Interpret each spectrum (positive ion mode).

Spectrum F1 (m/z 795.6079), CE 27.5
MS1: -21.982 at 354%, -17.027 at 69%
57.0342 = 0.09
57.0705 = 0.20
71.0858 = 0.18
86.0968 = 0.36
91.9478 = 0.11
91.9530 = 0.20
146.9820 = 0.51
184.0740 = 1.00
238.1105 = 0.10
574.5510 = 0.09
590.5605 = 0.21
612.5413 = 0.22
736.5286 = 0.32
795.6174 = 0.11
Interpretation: Tentative composition C44H86NNaO7P+. Class: Glycerophospholipids. What was isolated is the M+1 isotope of that ion. Confidence 0.80. RT 12.6 min.

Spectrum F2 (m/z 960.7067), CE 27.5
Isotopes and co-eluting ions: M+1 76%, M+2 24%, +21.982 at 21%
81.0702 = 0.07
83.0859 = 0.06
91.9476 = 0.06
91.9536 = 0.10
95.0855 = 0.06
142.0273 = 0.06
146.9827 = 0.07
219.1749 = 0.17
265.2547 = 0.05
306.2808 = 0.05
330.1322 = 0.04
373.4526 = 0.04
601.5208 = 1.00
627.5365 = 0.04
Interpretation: Fragments with one fitting formula: 95.0855 C7H11+, 83.0859 C6H11+, 81.0702 C6H9+. RT 12.8 min.

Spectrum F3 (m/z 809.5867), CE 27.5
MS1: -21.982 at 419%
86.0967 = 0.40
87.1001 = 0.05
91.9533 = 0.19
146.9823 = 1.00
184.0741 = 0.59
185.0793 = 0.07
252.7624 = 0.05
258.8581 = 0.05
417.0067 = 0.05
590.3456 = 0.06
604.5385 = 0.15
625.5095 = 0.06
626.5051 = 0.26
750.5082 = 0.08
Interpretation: Tentative composition C44H84NNaO8P+. What was isolated is the M+1 isotope of that ion. Confidence 0.55. RT 12.8 min.

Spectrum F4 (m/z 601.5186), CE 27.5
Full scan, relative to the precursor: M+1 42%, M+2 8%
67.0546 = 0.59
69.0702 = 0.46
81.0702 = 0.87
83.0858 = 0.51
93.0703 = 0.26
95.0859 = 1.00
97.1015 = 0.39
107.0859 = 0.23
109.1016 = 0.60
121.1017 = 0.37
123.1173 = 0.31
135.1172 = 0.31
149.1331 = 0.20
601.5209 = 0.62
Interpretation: C39H69O4+; most likely C39H70O5 as [M+H-H2O]+. No structure assigned. Class: Glycerolipids. Confidence 0.90. RT 12.9 min.
Assigned peaks: m/z 67.0546 C5H7+; m/z 69.0702 C5H9+; m/z 81.0702 C6H9+; m/z 83.0858 C6H11+; m/z 93.0703 C7H9+; m/z 95.0859 C7H11+; m/z 97.1015 C7H13+; m/z 107.0859 C8H11+; m/z 109.1016 C8H13+; m/z 121.1017 C9H13+; m/z 123.1173 C9H15+; m/z 135.1172 C10H15+; m/z 149.1331 C11H17+; m/z 601.5209 C39H69O4+ (precursor)

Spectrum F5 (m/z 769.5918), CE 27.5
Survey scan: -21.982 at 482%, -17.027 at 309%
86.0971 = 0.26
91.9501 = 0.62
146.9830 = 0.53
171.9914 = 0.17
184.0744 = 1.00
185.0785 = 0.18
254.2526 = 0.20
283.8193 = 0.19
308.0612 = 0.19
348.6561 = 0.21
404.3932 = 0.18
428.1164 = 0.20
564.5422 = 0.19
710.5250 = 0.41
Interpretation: Tentative composition C43H82N2O7P+. Another ion of the same compound would help confirm this. RT 12.6 min.

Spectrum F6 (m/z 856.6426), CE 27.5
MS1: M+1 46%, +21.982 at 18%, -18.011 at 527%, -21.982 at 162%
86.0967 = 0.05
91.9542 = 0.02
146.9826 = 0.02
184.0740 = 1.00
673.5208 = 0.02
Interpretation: Tentatively the lipid PC 40:3;O (C48H90NO9P, [M+H]+). Confidence 0.64. RT 12.8 min.
Assigned peaks: m/z 86.0967 C5H12N+; m/z 184.0740 C5H15NO4P+

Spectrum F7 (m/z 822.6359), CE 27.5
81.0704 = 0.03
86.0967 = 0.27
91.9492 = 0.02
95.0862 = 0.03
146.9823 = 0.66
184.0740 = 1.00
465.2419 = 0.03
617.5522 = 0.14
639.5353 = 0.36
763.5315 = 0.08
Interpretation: C48H89NO7P+; most likely C48H88NO7P as [M+H]+. No structure assigned. Class: Glycerophospholipids. A better scan would help confirm this. Confidence 0.92. The spectrum may be mixed. RT 12.7 min.
Assigned peaks: m/z 86.0967 C5H12N+; m/z 184.0740 C5H15NO4P+; m/z 617.5522 C40H73O4+

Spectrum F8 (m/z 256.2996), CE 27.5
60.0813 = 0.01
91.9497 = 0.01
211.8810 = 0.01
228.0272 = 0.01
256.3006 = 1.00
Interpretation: Composition C17H38N+; not identified further. RT 12.7 min.

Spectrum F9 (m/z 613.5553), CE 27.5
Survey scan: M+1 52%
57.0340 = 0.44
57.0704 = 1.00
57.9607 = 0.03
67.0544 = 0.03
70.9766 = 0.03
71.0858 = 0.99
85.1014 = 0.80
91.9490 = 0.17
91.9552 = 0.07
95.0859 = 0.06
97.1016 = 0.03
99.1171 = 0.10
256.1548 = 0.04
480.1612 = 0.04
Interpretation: Formula candidates: C41H73O3+, score 0.83. Top candidate: [M+H]+ of C41H72O3. Assuming C41H73O3+: assigned ions: 99.1171 C7H15+, 95.0859 C7H11+, 85.1014 C6H13+, 71.0858 C5H11+, 57.0704 C4H9+, 57.0340 C3H5O+. RT 12.8 min.

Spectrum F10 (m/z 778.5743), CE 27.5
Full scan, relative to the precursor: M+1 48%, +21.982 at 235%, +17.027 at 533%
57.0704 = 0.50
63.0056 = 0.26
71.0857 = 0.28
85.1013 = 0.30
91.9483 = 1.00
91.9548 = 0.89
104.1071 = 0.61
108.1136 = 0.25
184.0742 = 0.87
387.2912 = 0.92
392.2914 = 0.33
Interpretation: Composition C45H81NO7P+; not identified further. Class: Glycerophospholipids. A better scan would help confirm this. Confidence 0.92. RT 12.7 min.
Assigned peaks: m/z 57.0704 C4H9+; m/z 71.0857 C5H11+; m/z 85.1013 C6H13+; m/z 104.1071 C5H14NO+; m/z 184.0742 C5H15NO4P+; m/z 387.2912 C25H39O3+; m/z 392.2914 C20H43NO4P+

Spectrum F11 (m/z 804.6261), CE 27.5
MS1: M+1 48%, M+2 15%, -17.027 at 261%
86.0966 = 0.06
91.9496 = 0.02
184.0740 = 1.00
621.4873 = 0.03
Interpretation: Likely the lipid PC 37:1 (C45H88NO8P, [M+H]+). What was isolated is the M+2 isotope of that ion. Confidence 0.78. RT 12.7 min.

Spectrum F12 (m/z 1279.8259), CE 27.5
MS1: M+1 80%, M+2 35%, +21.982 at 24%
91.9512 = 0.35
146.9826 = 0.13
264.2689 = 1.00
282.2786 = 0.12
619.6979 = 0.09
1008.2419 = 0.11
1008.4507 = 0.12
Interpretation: C65H119N2O22+; most likely C65H118N2O22 as [M+H]+. No structure assigned. Confidence 0.74. RT 12.7 min.
Assigned peaks: m/z 264.2689 C18H34N+; m/z 282.2786 C18H36NO+
Candidates for C65H118N2O22 [M+H]+, with the chance of each: 0.14 CCCCCCCCC=CCCCCCCCCCCCCCC(=O)NC(COC1OC(CO)C(OC2OC(CO)C(O)C(OC3(C(=O)O)CC(O)C(NC(=O)CO)C(C(O)C(O)CO)O3)C2O)C(O)C1O)C(O)C=CCCCCCCCCCCCCC; 0.86 something else

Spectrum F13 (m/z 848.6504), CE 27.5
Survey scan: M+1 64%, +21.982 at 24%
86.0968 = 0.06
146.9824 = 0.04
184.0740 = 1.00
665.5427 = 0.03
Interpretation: C50H91NO7P+; most likely C50H90NO7P as [M+H]+. No structure assigned. Confidence 0.86. RT 12.8 min.
Assigned peaks: m/z 86.0968 C5H12N+; m/z 184.0740 C5H15NO4P+

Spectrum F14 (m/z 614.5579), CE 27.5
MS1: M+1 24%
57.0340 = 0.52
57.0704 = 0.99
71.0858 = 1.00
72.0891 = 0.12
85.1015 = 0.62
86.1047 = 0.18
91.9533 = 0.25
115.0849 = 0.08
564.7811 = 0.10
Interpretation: Fragments with one fitting formula: 85.1015 C6H13+, 71.0858 C5H11+, 57.0704 C4H9+, 57.0340 C3H5O+. RT 12.9 min.

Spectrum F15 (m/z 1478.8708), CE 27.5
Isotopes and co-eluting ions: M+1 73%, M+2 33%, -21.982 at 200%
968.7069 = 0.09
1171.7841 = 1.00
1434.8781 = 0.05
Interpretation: C71H129N3NaO27+; most likely C71H129N3O27 as [M+Na]+. No structure assigned. Confidence 0.83. RT 12.7 min.
Candidates for C71H129N3O27 [M+Na]+, with the chance of each: 0.46 CCCCCCCCCCCCCC=CC(O)C(COC1OC(CO)C(OC2OC(CO)C(OC3OC(CO)C(O)C(O)C3NC(C)=O)C(OC3(C(=O)O)CC(O)C(NC(=O)CO)C(C(O)C(O)CO)O3)C2O)C(O)C1O)NC(=O)CCCCCCCCCCCCCCCCCCCCC; 0.54 something else

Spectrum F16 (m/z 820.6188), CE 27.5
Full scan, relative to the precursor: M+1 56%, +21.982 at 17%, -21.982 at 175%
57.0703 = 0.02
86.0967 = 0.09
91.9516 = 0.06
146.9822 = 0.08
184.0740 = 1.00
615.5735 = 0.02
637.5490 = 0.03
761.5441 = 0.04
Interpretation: C48H87NO7P+; most likely C48H86NO7P as [M+H]+. No structure assigned. Class: Glycerophospholipids. A better scan would help confirm this. Confidence 0.79. RT 12.8 min.
Assigned peaks: m/z 86.0967 C5H12N+; m/z 184.0740 C5H15NO4P+

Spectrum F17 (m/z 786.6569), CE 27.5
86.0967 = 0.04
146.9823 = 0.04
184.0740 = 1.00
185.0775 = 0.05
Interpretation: Likely the lipid SM 40:2;O2 (C45H89N2O6P, [M+H]+). What was isolated is the M+1 isotope of that ion. Confidence 0.85. The spectrum may be mixed. RT 12.7 min.

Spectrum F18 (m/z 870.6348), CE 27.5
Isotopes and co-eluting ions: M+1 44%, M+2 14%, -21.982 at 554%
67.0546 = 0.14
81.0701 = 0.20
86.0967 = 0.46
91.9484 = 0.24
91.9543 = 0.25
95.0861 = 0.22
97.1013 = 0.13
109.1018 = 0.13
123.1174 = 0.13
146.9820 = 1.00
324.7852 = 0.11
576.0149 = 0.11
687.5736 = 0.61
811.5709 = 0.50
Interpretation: Tentatively the lipid PC O-42:6 (C50H90NO7P, [M+Na]+). Confidence 0.56. RT 12.6 min.
Assigned peaks: m/z 67.0546 C5H7+; m/z 81.0701 C6H9+; m/z 86.0967 C5H12N+; m/z 95.0861 C7H11+; m/z 97.1013 C7H13+; m/z 109.1018 C8H13+; m/z 123.1174 C9H15+; m/z 146.9820 C2H5NaO4P+

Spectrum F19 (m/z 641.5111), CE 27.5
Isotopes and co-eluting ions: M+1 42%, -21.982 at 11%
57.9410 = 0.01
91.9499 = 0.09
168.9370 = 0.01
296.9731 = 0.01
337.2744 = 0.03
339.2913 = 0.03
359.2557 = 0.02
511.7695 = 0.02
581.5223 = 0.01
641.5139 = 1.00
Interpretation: Composition C39H70NaO5+; not identified further. Another ion of the same compound would help confirm this. RT 12.8 min.

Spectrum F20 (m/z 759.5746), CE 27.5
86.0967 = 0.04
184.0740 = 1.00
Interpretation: Likely the lipid PC 34:2 (C42H80NO8P, [M+H]+). What was isolated is the M+1 isotope of that ion. Confidence 0.85. The spectrum may be mixed. RT 12.7 min.

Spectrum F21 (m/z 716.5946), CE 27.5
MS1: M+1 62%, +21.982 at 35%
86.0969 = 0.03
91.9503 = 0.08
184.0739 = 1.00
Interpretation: Likely the lipid PC O-33:0 (C41H84NO7P, [M+H-H2O]+). Confidence 0.71. RT 12.7 min.
Assigned peaks: m/z 184.0739 C5H15NO4P+

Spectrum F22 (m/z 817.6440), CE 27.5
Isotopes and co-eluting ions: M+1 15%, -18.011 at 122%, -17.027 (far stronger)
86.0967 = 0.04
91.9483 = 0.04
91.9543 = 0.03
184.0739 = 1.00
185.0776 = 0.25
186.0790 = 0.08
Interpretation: Tentative composition C45H90N2O8P+. RT 12.8 min.
Assigned peaks: m/z 184.0739 C5H15NO4P+

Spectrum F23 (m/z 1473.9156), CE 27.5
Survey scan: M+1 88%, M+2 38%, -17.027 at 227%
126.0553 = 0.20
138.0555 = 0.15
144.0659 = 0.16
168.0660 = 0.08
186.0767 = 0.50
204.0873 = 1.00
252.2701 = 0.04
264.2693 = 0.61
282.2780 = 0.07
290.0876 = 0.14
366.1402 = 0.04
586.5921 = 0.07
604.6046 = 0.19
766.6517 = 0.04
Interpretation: Tentative composition C71H133N4O27+. Confidence 0.57. RT 12.7 min.
Assigned peaks: m/z 126.0553 C6H8NO2+; m/z 138.0555 C7H8NO2+; m/z 144.0659 C6H10NO3+; m/z 168.0660 C8H10NO3+; m/z 186.0767 C8H12NO4+; m/z 204.0873 C8H14NO5+; m/z 252.2701 C17H34N+; m/z 264.2693 C18H34N+; m/z 290.0876 C11H16NO8+

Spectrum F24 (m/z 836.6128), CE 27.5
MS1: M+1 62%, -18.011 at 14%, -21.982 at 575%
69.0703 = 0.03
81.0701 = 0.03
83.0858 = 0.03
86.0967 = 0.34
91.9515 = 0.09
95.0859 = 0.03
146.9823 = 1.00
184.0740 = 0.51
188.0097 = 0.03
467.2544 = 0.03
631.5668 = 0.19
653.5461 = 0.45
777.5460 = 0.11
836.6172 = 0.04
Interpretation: C46H88NNaO8P+; most likely C46H88NO8P as [M+Na]+. No structure assigned. Class: Glycerophospholipids. Confidence 0.85. RT 12.8 min.
Assigned peaks: m/z 86.0967 C5H12N+; m/z 146.9823 C2H5NaO4P+; m/z 777.5460 C43H79NaO8P+ loss of C3H9N; m/z 836.6172 C46H88NNaO8P+ (precursor)

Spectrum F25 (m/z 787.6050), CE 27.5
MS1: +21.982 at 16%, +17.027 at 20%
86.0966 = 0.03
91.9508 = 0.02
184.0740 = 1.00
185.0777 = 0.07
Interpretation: Composition C44H85NO8P+; not identified further. Class: Glycerophospholipids. What was isolated is the M+1 isotope of that ion. Confidence 0.98. RT 12.9 min.

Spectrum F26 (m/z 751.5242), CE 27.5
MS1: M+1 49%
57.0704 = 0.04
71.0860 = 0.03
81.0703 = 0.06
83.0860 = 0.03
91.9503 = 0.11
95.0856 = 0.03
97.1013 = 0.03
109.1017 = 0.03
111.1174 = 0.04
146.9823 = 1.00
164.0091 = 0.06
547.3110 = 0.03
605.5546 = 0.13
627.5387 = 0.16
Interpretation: Formula candidates: C41H77NaO8P+, score 0.38. Fragments with one fitting formula: 81.0703 C6H9+. RT 12.9 min.

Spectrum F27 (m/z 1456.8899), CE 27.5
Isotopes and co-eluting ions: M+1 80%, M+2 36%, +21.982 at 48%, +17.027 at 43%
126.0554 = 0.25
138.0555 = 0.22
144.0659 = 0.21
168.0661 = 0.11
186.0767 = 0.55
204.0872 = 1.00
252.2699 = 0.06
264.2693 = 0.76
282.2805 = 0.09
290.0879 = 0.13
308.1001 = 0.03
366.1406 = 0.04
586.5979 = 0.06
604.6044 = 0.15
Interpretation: C71H130N3O27+; most likely C71H129N3O27 as [M+H]+. No structure assigned. Class: Sphingolipids. Confidence 0.88. RT 12.7 min.
Assigned peaks: m/z 126.0554 C6H8NO2+; m/z 138.0555 C7H8NO2+; m/z 144.0659 C6H10NO3+; m/z 168.0661 C8H10NO3+; m/z 186.0767 C8H12NO4+; m/z 204.0872 C8H14NO5+; m/z 252.2699 C17H34N+; m/z 264.2693 C18H34N+; m/z 282.2805 C18H36NO+; m/z 290.0879 C11H16NO8+
Candidates for C71H129N3O27 [M+H]+, with the chance of each: 0.46 CCCCCCCCCCCCCC=CC(O)C(COC1OC(CO)C(OC2OC(CO)C(OC3OC(CO)C(O)C(O)C3NC(C)=O)C(OC3(C(=O)O)CC(O)C(NC(=O)CO)C(C(O)C(O)CO)O3)C2O)C(O)C1O)NC(=O)CCCCCCCCCCCCCCCCCCCCC; 0.54 something else

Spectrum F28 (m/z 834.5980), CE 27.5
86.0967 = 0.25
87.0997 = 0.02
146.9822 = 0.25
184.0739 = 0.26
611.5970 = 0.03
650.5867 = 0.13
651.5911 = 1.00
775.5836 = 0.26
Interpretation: C46H86NNaO8P+; most likely C46H86NO8P as [M+Na]+. No structure assigned. Class: Glycerophospholipids. A better scan would help confirm this. Confidence 0.78. The spectrum may be mixed. RT 12.9 min.
Assigned peaks: m/z 86.0967 C5H12N+; m/z 146.9822 C2H5NaO4P+; m/z 775.5836 C44H83NNaO6P+•

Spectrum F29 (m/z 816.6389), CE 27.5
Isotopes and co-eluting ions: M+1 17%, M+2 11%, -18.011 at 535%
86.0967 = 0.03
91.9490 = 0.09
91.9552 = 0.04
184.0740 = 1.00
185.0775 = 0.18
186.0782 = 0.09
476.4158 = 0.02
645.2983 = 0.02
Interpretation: Tentatively the lipid PC 38:2 (C46H88NO8P, [M+H]+). What was isolated is the M+2 isotope of that ion. Confidence 0.70. RT 12.7 min.

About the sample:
Organism or sample type: Mus musculus
Acquired on: Thermo Q Exactive Orbitrap
Medium: control diet
Material: blood plasma
Treatment: vehicle
Sample metadata: diet: ctrl; chromatography: Reversed phase; Thermo Acclaim C30 (150 x 2.1mm,3um); sample source: Plasma
Study: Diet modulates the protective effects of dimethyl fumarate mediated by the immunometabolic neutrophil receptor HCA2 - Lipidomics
